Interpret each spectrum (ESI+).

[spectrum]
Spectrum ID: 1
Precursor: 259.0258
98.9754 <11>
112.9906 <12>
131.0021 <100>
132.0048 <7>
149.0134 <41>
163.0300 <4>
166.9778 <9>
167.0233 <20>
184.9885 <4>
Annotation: Reads as metal adduct ion. (p = 0.82). RT 5.7 min.

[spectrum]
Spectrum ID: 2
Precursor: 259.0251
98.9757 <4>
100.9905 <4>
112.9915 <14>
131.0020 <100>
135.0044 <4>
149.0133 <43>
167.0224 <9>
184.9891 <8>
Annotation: Reads as metal adduct ion. (p = 0.82). RT 6.2 min.

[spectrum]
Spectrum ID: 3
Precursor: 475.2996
251.0476 <97>
252.0520 <12>
293.1802 <6>
307.1105 <100> [C16H20O4P+]
308.1133 <13>
313.1995 <5>
325.1184 <4>
363.1728 <83> [C20H28O4P+]
364.1765 <23>
420.2430 <5>
Annotation: Ion C28H44O4P+, likely [M+H]+ of C28H43O4P; structure open. Likely class: Organic phosphoric acids and derivatives. (p = 0.90). RT 7.9 min.
Ranked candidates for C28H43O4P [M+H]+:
  bis(2,4-ditert-butylphenyl) hydrogen phosphate, CC(C)(C)c1ccc(OP(=O)(O)Oc2ccc(C(C)(C)C)cc2C(C)(C)C)c(C(C)(C)C)c1: 0.30
  bis(2,6-ditert-butylphenyl) hydrogen phosphate, CC(C)(C)c1cccc(C(C)(C)C)c1OP(=O)(O)Oc1c(C(C)(C)C)cccc1C(C)(C)C: 0.07
  CC(C)(C)CC(C)(C)c1ccc(OP(=O)(O)Oc2ccc(C(C)(C)CC(C)(C)C)cc2)cc1: 0.04
  bis(3,5-ditert-butylphenyl) hydrogen phosphate, CC(C)(C)c1cc(OP(=O)(O)Oc2cc(C(C)(C)C)cc(C(C)(C)C)c2)cc(C(C)(C)C)c1: 0.03
  something else: 0.56

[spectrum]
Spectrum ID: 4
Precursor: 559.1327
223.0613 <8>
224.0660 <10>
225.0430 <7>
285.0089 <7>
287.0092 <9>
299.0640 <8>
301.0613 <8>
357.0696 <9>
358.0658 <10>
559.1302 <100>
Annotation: Reads as siloxane background ion. This scan alone may not settle the call. (p = 0.93). RT 8.4 min.

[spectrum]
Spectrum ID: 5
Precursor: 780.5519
146.9821 <100> [C2H5NaO4P+]
184.0736 <66>
575.5041 <29>
597.4854 <65>
598.4895 <29>
599.4987 <21>
721.4784 <56> [C39H71NaO8P+ loss of C3H9N]
722.4822 <25>
723.4921 <21> [C39H73NaO8P+ loss of C3H7N]
780.5506 <83> [C42H80NNaO8P+ (precursor)]
Annotation: Tentatively the lipid PC 34:2 (C42H80NO8P, [M+Na]+). (p = 0.60). RT 8.7 min.

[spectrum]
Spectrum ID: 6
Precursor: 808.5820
146.9821 <100> [C2H5NaO4P+]
184.0735 <71>
603.5356 <16>
623.5007 <40>
624.5048 <17>
625.5153 <34>
747.4944 <34>
749.5096 <29> [C41H75NaO8P+ loss of C3H9N]
806.5672 <45>
808.5818 <49> [C44H84NNaO8P+ (precursor)]
Annotation: Best ion formula, uncertain: C44H84NNaO8P+. Likely class: Glycerophospholipids. (p = 0.52). RT 9.0 min.

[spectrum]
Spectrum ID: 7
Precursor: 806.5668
146.9822 <100> [C2H5NaO4P+]
184.0738 <46>
601.5193 <19>
623.5010 <61>
624.5052 <26>
625.5146 <34>
747.4918 <51> [C41H73NaO8P+ loss of C3H9N]
748.4976 <25> [C40H72NNaO8P+ loss of C4H10]
749.5082 <30> [C41H75NaO8P+ loss of C3H7N]
806.5661 <79> [C44H82NNaO8P+ (precursor)]
Annotation: Best ion formula, uncertain: C44H82NNaO8P+. Likely class: Glycerophospholipids. (p = 0.74). RT 9.0 min.

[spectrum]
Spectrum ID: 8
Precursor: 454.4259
93.0719 <13>
121.1016 <14> [C9H13+]
138.1274 <59> [C9H16N+]
166.1221 <77> [C10H16NO+]
184.1338 <61> [C10H18NO2+]
268.3002 <16> [C18H38N+]
270.3152 <100> [C18H40N+]
271.3205 <22>
408.4181 <20> [C27H54NO+ loss of CH2O2]
436.4154 <19> [C28H54NO2+ loss of H2O]
Annotation: Tentatively 10-(octadecylamino)-10-oxodecanoic acid, CCCCCCCCCCCCCCCCCCNC(=O)CCCCCCCCC(=O)O or a related isomer (C28H55NO3, [M+H]+). Likely class: Fatty Acyls. (p = 0.69). RT 9.2 min.
Ranked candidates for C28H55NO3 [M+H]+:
  10-(octadecylamino)-10-oxodecanoic acid, CCCCCCCCCCCCCCCCCCNC(=O)CCCCCCCCC(=O)O: 0.69
  something else: 0.31

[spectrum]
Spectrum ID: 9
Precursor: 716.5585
184.0738 <100>
185.0766 <4>
280.3013 <5> [C19H38N+]
282.2793 <13> [C18H36NO+]
293.2860 <7> [C20H37O+]
325.2751 <4> [C20H37O3+]
339.2904 <75> [C21H39O3+]
340.2941 <17>
378.2783 <10>
575.5422 <6> [C38H71O3+]
Annotation: Best ion formula, uncertain: C40H79NO7P+. Likely class: Glycerophospholipids. (p = 0.88). RT 9.5 min.

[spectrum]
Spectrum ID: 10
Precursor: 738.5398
120.9671 <7>
146.9830 <7> [C4H4O4P+]
164.0085 <15>
184.0738 <100>
185.0755 <6>
339.2901 <6> [C21H39O3+]
459.2463 <8>
695.5024 <14> [C40H72O7P+ loss of C2H5N]
696.5027 <8> [C39H71NO7P+ loss of C3H6]
738.5425 <20> [C42H77NO7P+ (precursor)]
Annotation: Ion C42H77NO7P+, likely [M+H]+ of C42H76NO7P; structure open. Likely class: Glycerophospholipids. This scan alone may not settle the call. (p = 0.89). RT 9.6 min.

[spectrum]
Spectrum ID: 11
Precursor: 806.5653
146.9820 <82>
184.0735 <92>
207.9987 <100>
389.3045 <18> [C25H41O3+]
605.5486 <38>
623.5011 <35>
625.5149 <21>
747.4914 <24> [C43H72O8P+ loss of C3H9N]
749.5146 <15> [C43H74O8P+ loss of C3H7N]
806.5664 <44> [C46H81NO8P+ (precursor)]
Annotation: Best ion formula, uncertain: C46H81NO8P+. Likely class: Glycerophospholipids. (p = 0.74). RT 9.7 min.

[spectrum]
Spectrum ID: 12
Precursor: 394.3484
134.0972 <12> [C9H12N+]
184.0721 <3>
323.2583 <3>
379.3167 <4>
394.3481 <100> [C28H44N+ (precursor)]
Annotation: Tentatively DODPA, CC(C)(C)CC(C)(C)c1ccc(Nc2ccc(C(C)(C)CC(C)(C)C)cc2)cc1 (C28H43N, [M+H]+). Likely class: Benzene and substituted derivatives. This scan alone may not settle the call. (p = 0.61). RT 9.8 min.
Ranked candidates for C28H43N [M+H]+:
  DODPA, CC(C)(C)CC(C)(C)c1ccc(Nc2ccc(C(C)(C)CC(C)(C)C)cc2)cc1: 0.61
  CCCCCC(C)(C)c1ccc(Nc2ccc(C(C)(C)CCCCC)cc2)cc1: 0.13
  something else: 0.26

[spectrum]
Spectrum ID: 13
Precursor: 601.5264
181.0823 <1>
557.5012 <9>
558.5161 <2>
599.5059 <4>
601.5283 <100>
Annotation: Reads as inorganic or metal-containing ion. This scan alone may not settle the call. (p = 0.78). RT 9.9 min.

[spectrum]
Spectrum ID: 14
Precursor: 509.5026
226.2163 <19> [C14H28NO+]
253.2622 <11> [C16H33N2+]
254.2487 <100> [C16H32NO+]
255.2523 <15>
271.2745 <12> [C16H35N2O+]
281.2949 <15> [C18H37N2+]
282.2803 <79> [C18H36NO+]
283.2820 <16>
299.3052 <12> [C18H39N2O+]
310.3112 <19> [C20H40NO+]
Annotation: Tentatively N-[2-(tetradecanoylamino)ethyl]hexadecanamide, CCCCCCCCCCCCCCCC(=O)NCCNC(=O)CCCCCCCCCCCCC or a related isomer (C32H64N2O2, [M+H]+). Likely class: Fatty Acyls. (p = 0.50). RT 10.6 min.
Ranked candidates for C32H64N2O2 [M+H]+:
  N-[2-(tetradecanoylamino)ethyl]hexadecanamide, CCCCCCCCCCCCCCCC(=O)NCCNC(=O)CCCCCCCCCCCCC: 0.50
  something else: 0.50

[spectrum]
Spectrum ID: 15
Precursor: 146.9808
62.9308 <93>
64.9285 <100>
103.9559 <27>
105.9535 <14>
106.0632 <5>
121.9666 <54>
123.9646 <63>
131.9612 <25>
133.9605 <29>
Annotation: Reads as inorganic or metal-containing ion. (p = 0.80). RT 10.8 min.

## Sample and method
Species: Homo sapiens
Acquired on: maXis
This injection: material: standard mix; extract: methanol; run type: standard
Data set: SEED - Saliva Metabolomics
